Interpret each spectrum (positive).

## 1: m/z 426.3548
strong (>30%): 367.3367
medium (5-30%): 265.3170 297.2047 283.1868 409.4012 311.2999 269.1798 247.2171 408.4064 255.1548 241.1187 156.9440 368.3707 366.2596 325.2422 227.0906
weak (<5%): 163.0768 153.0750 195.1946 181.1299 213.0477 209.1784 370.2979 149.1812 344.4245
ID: The ion is C25H48NO4+. This scan alone may not settle the call. RT 19.4 min.

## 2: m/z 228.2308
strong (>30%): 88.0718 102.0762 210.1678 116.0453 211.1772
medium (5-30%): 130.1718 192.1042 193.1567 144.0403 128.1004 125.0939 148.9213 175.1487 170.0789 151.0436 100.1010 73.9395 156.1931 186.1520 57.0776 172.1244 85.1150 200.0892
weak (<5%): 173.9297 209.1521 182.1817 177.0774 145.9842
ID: Best ion formula, uncertain: C14H30NO+. Much of the strong signal is not assigned to this ion. RT 19.4 min.

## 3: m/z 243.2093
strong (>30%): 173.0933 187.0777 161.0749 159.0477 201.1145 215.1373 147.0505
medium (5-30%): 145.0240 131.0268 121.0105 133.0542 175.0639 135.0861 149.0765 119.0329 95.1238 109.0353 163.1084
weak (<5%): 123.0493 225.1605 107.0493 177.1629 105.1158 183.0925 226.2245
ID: The ion is C18H27+. This scan alone may not settle the call. Much of the strong signal is not assigned to this ion. RT 19.4 min.

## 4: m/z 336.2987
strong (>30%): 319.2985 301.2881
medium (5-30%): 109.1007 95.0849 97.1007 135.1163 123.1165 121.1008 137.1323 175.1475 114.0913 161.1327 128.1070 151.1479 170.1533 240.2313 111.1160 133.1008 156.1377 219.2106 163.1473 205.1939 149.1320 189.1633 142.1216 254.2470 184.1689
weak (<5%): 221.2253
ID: Ion C20H38N3O+, likely [M+H]+ of C20H37N3O; structure open. This scan alone may not settle the call. Confidence 0.72. RT 19.4 min.

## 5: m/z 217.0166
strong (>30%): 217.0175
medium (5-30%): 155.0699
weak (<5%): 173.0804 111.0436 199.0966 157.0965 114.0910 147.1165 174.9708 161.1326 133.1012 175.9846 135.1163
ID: Neutral losses: C3H6 to 174.9708. Low-mass fragments fit 111.0436 C6H7O2+. RT 19.6 min.

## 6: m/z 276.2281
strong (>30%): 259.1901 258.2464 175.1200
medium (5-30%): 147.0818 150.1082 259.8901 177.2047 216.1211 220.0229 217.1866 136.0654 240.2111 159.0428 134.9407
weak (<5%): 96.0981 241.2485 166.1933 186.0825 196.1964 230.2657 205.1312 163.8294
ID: The ion is C16H31NNaO+. This ion alone may not settle the call. RT 19.7 min.

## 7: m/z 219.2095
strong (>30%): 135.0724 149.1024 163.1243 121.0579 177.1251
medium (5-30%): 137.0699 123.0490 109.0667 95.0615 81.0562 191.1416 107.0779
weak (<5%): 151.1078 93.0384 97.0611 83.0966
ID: The ion is C16H27+. This scan alone may not settle the call. Much of the strong signal is not assigned to this ion. RT 19.7 min.

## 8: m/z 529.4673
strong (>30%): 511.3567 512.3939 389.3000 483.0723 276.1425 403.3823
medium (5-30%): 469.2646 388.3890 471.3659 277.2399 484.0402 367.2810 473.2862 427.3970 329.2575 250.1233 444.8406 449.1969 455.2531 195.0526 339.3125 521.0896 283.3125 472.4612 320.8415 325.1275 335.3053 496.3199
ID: Best ion formula, uncertain: C32H62N2NaO2+. This ion alone may not settle the call. Much of the strong signal is not assigned to this ion. RT 19.7 min.

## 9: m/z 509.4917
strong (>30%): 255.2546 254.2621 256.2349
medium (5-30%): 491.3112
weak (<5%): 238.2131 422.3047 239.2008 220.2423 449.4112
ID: Best ion formula, uncertain: C32H63N2O2+. What was isolated is the M+2 isotope of that ion. RT 19.8 min.

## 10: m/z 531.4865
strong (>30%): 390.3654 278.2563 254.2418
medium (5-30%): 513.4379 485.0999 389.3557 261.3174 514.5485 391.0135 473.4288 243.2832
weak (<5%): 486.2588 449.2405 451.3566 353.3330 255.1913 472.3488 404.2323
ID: Best ion formula, uncertain: C34H63N2O2+. This scan alone may not settle the call. Much of the strong signal is not assigned to this ion. RT 19.8 min.

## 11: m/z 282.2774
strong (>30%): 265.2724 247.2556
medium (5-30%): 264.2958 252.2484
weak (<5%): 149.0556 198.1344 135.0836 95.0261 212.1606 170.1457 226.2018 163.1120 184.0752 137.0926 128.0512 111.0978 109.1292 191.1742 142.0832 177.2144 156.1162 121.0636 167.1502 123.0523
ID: Best ion formula, uncertain: C18H36NO+. Much of the strong signal is not assigned to this ion. RT 19.9 min.

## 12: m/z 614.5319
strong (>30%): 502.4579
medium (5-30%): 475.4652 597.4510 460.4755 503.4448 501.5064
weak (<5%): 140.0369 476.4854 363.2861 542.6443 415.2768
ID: Reads as inorganic or metal-containing ion. This scan alone may not settle the call. Confidence 0.78. RT 19.9 min.

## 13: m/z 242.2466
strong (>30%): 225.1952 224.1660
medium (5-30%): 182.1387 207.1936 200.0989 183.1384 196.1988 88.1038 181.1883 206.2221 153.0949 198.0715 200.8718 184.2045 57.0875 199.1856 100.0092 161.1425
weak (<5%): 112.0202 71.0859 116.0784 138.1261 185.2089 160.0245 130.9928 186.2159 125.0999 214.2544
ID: Best ion formula, uncertain: C15H32NO+. This scan alone may not settle the call. Much of the strong signal is not assigned to this ion. RT 20.0 min.

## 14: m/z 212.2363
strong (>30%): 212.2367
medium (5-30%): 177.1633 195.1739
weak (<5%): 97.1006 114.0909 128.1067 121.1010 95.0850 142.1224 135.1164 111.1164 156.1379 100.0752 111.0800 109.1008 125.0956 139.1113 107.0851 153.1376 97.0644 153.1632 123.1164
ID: Low-mass fragments fit 111.1164 C8H15+, 97.1006 C7H13+. RT 20.0 min.

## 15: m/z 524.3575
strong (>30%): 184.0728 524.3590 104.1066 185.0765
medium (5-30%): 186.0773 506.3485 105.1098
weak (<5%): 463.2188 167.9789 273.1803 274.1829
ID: Neutral losses: H2O to 506.3485. Best ion formula, uncertain: C26H53NO7P+. What was isolated is the M+2 isotope of that ion. Confidence 0.68. RT 20.1 min.

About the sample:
Sample origin: Homo sapiens
Mass spectrometer: LTQ Orbitrap Velos
Run details: method: lipidomics, positive mode; treatment: MERS-CoV delta35 mutant infection; time: 3 hours; material: Calu-3 2B4 cells
Study: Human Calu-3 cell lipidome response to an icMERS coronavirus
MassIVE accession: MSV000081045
